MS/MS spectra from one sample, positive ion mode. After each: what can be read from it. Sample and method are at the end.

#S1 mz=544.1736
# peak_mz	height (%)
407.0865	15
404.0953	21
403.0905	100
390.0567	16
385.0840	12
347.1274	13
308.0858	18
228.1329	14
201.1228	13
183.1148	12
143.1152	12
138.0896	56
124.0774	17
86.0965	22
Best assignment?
Fragments with one fitting formula: 86.0965 C5H12N+. Commonly read as 86.0965 (leucine or isoleucine immonium), though other structures fit. It comes off at 202 s.

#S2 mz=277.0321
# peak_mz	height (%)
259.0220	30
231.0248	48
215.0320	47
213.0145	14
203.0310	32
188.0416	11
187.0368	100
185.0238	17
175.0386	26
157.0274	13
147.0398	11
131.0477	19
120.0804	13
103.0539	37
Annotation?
Precursor loses H2O to 259.0220. Fragments with one fitting formula: 103.0539 C8H7+. It comes off at 203 s.

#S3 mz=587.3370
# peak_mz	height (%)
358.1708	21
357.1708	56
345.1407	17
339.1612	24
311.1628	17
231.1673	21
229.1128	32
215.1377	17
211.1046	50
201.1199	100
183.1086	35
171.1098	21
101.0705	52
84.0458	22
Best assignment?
Ion formula probably C26H47N6O9+. Confidence 0.56. It comes off at 210 s.
Peaks:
  358.1708 C14H24N5O6+
  357.1708 C10H25N6O8+
  311.1628 C20H23O3+
  229.1128 C5H17N4O6+
  215.1377 C10H19N2O3+
  183.1086 C4H15N4O4+
  101.0705 C4H9N2O+

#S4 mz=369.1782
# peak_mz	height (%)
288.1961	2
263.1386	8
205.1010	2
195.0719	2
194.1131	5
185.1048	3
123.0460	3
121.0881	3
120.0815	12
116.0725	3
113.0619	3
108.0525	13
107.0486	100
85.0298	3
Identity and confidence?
Ion C21H25N2O4+, likely [M+H]+ of C21H24N2O4; structure open. Confidence 0.82. It comes off at 214 s.
Peaks:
  263.1386 C14H19N2O3+
  107.0486 C7H7O+

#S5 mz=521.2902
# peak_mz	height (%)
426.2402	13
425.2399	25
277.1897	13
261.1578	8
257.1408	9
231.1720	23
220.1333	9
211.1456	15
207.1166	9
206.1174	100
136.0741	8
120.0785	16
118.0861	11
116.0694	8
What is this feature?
Fragments with one fitting formula: 118.0861 C5H12NO2+, 116.0694 C5H10NO2+. It comes off at 222 s.

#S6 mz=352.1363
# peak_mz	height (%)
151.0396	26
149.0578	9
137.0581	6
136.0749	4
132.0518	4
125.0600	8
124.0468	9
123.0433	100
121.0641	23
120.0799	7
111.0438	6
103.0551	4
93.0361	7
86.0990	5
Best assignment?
Ion formula probably C17H22NO7+. Confidence 0.56. It comes off at 223 s.
Peaks:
  149.0578 C9H9O2+
  137.0581 C8H9O2+
  136.0749 C8H10NO+
  125.0600 C7H9O2+
  123.0433 C7H7O2+
  121.0641 C8H9O+
  120.0799 C8H10N+
  111.0438 C6H7O2+

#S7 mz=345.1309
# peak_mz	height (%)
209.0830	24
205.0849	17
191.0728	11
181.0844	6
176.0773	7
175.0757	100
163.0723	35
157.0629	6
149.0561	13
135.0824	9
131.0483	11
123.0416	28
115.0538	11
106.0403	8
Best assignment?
Ion C19H21O6+, likely [M+H]+ of C19H20O6; structure open. It comes off at 228 s.

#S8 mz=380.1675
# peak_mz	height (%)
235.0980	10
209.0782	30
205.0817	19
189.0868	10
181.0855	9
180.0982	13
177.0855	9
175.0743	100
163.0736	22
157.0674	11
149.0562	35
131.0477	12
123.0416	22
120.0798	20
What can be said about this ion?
Ion C19H26NO7+, likely [M+H]+ of C19H25NO7; structure open. Confidence 0.73. It comes off at 229 s.
Peaks:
  181.0855 C10H13O3+
  175.0743 C11H11O2+
  163.0736 C10H11O2+
  131.0477 C9H7O+
  120.0798 C8H10N+
Chance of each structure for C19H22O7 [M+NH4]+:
  Cochliomycin D, COc1cc(O)c2c(c1)C=CCC(O)C(O)C(=O)C=CCC(C)OC2=O, p=0.11
  not listed, p=0.89

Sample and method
The study covers: Homo sapiens, Bacteria
Mass spectrometer: Orbitrap Fusion
Preparation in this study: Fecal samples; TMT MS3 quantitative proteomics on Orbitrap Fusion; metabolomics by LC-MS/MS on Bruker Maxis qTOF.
Data set: UC Severity Multiomics MSV000082094
Accession: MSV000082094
